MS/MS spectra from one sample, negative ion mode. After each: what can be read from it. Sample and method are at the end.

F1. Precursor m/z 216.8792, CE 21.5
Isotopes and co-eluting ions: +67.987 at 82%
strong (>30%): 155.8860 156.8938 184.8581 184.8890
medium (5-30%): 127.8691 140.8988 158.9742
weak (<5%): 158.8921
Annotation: Likely inorganic or metal-containing ion. Estimated probability 0.80. Eluted at 34.6 min.

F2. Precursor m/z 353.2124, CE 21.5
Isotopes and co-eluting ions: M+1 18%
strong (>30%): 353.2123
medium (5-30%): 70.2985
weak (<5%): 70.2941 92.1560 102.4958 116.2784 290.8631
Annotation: Tentative composition C23H29O3-. This scan alone may not settle the call. Eluted at 34.6 min.

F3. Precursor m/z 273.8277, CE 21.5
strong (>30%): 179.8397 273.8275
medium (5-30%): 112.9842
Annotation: Likely inorganic or metal-containing ion. Estimated probability 0.65. Eluted at 34.6 min.

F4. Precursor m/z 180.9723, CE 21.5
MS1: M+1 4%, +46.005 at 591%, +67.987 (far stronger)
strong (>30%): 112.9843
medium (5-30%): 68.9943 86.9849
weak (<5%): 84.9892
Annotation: Likely inorganic or metal-containing ion. Estimated probability 0.80. Eluted at 34.6 min.

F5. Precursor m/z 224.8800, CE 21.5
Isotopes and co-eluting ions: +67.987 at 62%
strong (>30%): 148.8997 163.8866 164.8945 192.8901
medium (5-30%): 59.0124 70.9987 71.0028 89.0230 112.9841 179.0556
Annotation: Likely inorganic or metal-containing ion. Estimated probability 0.80. Eluted at 34.6 min.

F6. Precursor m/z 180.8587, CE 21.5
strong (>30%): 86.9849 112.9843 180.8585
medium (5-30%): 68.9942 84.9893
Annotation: Likely inorganic or metal-containing ion. Estimated probability 0.80. The spectrum may be mixed. Eluted at 34.6 min.

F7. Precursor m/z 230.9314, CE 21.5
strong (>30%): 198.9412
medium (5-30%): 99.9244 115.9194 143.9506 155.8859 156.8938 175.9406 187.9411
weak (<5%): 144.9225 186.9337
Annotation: Likely inorganic or metal-containing ion. Estimated probability 0.80. Eluted at 34.6 min.

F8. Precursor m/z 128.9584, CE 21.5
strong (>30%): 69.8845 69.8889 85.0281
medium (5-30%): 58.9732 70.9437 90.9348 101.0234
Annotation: Likely inorganic or metal-containing ion. Estimated probability 0.80. The spectrum may be mixed. Eluted at 34.6 min.

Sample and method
Source: Solanum lycopersicum
Mass spectrometer: Thermo Q Exactive Plus Orbitrap
Study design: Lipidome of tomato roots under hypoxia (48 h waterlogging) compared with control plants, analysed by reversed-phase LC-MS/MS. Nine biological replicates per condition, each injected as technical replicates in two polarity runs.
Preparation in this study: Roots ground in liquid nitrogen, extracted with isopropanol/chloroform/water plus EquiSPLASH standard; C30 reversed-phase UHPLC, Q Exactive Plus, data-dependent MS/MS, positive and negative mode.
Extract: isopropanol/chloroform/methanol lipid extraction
Strain: Moneymaker
Treatment: hypoxia (48 h waterlogging)
Material: roots
Method: C30 reversed phase, negative mode
Dataset: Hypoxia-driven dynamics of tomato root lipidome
